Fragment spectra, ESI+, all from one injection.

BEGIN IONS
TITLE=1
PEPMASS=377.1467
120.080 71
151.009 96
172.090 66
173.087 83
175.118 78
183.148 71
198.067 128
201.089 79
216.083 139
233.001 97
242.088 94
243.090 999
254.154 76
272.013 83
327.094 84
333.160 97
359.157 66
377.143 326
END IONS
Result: [M+H]+ of C17H20N4O6; best candidate, uncertain: Riboflavin, Cc1cc2nc3c(=O)[nH]c(=O)nc-3n(CC(O)C(O)C(O)CO)c2cc1C. Class: Pteridines and derivatives. (p = 0.61). Eluted at 2.7 min.
Chance of each structure for C17H20N4O6 [M+H]+: Riboflavin, Cc1cc2nc3c(=O)[nH]c(=O)nc-3n(CC(O)C(O)C(O)CO)c2cc1C: 0.61; Cc1ccc2c(nc3c(=O)[nH]c(=O)nc-3n2CC(O)C(O)C(O)CO)c1C: 0.06; other: 0.33
Fragment ions: 120.080 C8H10N+; 175.118 C6H15N4O2+; 198.067 C11H8N3O+; 377.143 precursor

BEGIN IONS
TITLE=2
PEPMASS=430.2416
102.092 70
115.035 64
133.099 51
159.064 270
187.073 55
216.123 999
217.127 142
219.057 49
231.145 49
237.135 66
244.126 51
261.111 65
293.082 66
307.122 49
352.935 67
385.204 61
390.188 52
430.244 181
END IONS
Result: [M+H]+ of C21H35NO8, probably COC(=O)CCC(=O)OCCN1C(C)(C)CC(OC(=O)CCC(=O)OC)CC1(C)C. A better scan would help confirm this. (p = 0.73). Eluted at 3.3 min.
Chance of each structure for C21H35NO8 [M+H]+: COC(=O)CCC(=O)OCCN1C(C)(C)CC(OC(=O)CCC(=O)OC)CC1(C)C: 0.73; other: 0.27
Fragment ions: 102.092 C5H12NO+; 216.123 C10H18NO4+; 237.135 C10H21O6+; 430.244 precursor

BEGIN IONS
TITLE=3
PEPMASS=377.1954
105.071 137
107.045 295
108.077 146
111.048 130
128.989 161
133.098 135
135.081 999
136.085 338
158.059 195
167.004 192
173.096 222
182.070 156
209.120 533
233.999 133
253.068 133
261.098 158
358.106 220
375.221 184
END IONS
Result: [M+H]+ of C21H28O6, probably Bisphenol A bis(2,3-dihydroxypropyl) ether, CC(C)(c1ccc(OCC(O)CO)cc1)c1ccc(OCC(O)CO)cc1. Some main peaks are unassigned, so the spectrum may be mixed. Eluted at 4.0 min.

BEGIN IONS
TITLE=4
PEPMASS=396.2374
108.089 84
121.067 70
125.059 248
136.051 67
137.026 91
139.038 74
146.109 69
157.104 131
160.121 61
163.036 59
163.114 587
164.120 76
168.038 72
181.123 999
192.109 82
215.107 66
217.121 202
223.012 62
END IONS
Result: No formula scored well. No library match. Eluted at 4.1 min.

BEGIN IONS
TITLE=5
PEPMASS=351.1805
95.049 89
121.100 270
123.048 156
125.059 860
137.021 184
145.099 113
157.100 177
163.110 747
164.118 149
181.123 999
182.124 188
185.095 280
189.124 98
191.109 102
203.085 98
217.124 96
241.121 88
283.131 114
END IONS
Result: Best ion formula, uncertain: C19H27O6+. This ion alone may not settle the call. (p = 0.78). Eluted at 4.2 min.
Fragment ions: 95.049 C6H7O+; 125.059 C7H9O2+; 157.100 C12H13+; 181.123 C11H17O2+; 185.095 C13H13O+; 203.085 C16H11+; 217.124 C14H17O2+; 241.121 C16H17O2+; 283.131 C18H19O3+ (CH8O3 lost)

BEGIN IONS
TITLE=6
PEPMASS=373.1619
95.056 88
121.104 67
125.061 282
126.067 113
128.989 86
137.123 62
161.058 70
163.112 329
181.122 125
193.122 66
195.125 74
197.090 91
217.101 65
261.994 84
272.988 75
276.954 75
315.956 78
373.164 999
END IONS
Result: Best ion formula, uncertain: C19H26NaO6+. Eluted at 4.2 min.

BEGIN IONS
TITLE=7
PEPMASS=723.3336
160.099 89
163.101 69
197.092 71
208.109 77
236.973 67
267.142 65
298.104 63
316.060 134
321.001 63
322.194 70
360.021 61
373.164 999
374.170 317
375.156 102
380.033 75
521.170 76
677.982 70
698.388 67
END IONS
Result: Best ion formula, uncertain: C38H52NaO12+. (p = 0.61). Eluted at 4.2 min.
Fragment ions: 197.092 C12H14NaO+; 267.142 C11H23O7+; 375.156 C22H24NaO4+; 521.170 C25H29O12+

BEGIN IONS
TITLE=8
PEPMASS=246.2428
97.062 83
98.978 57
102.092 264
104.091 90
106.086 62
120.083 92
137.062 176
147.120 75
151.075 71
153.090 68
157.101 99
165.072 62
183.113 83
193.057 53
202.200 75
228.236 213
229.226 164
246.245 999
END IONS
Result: Fragments with one fitting formula: 106.086 C4H12NO2+, 102.092 C5H12NO+. No formula scored well. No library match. Eluted at 4.3 min.

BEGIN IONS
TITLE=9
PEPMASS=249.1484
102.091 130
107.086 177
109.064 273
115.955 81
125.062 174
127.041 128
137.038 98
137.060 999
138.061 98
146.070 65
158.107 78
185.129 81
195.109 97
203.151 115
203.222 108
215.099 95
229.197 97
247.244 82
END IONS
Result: C15H21O3+; most likely C15H20O3 as [M+H]+. No structure assigned. (p = 0.72). Eluted at 4.3 min.
Fragment ions: 107.086 C8H11+; 109.064 C7H9O+; 137.060 C8H9O2+

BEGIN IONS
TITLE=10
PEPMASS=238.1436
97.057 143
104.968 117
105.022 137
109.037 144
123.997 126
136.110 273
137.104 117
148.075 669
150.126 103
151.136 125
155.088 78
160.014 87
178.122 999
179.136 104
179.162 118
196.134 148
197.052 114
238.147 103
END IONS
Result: Best ion formula, uncertain: C13H20NO3+. (p = 0.77). Eluted at 4.7 min.
Fragment ions: 148.075 C9H10NO+ (C4H10O2 lost); 178.122 C11H16NO+ (C2H4O2 lost); 196.134 C11H18NO2+ (C2H2O lost)

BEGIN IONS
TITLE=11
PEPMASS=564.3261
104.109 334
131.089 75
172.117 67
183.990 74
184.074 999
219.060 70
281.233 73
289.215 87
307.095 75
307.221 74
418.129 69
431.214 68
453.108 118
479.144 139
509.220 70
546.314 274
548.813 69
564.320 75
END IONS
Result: Ion formula C27H51NO9P+; adduct and structure open. A better scan would help confirm this. (p = 0.92). Eluted at 4.8 min.
Fragment ions: 184.074 C5H15NO4P+; 289.215 C19H29O2+

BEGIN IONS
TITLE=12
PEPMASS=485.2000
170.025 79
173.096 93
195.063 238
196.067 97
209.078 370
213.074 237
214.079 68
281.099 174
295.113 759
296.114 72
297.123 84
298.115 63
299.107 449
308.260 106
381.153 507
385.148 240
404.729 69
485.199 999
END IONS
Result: C21H34NaO11+; most likely C21H34O11 as [M+Na]+. No structure assigned. Class: Carboxylic acids and derivatives. (p = 0.94). Eluted at 4.8 min.
Chance of each structure for C21H34O11 [M+Na]+: COC(=O)CC(C)OC(=O)CC(C)OC(=O)CC(C)OC(=O)CC(C)OC(=O)CC(C)O (in silico): 0.23; other: 0.77
Fragment ions: 173.096 C12H13O+; 195.063 C8H12NaO4+; 209.078 C9H14NaO4+; 213.074 C8H14NaO5+; 281.099 C12H18NaO6+; 485.199 precursor

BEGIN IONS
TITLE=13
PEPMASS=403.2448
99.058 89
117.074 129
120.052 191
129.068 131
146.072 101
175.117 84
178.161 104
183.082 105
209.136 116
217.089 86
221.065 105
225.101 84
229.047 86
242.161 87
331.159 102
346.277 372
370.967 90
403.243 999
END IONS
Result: Best ion formula, uncertain: C22H36NaO5+. A better scan would help confirm this. Eluted at 4.9 min.

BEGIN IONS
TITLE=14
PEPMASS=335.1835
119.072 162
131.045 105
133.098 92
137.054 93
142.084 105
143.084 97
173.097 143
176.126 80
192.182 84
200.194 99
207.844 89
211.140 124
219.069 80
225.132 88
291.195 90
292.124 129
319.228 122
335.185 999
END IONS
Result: Best ion formula, uncertain: C17H28NaO5+. This ion alone may not settle the call. Eluted at 4.9 min.

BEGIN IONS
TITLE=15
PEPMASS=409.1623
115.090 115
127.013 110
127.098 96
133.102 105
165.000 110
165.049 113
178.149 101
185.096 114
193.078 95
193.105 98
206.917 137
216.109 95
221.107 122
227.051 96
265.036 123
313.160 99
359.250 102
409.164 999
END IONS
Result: Best ion formula, uncertain: C22H26NaO6+. This ion alone may not settle the call. Eluted at 5.0 min.

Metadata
Sample origin: Oculina patagonica
Instrument: maXis
This injection: setting: 28 °C; material: coral tissue; method: C18 reversed phase, ESI positive, maXis Q-TOF; treatment: coral with the two vibrios in separate membranes
Title: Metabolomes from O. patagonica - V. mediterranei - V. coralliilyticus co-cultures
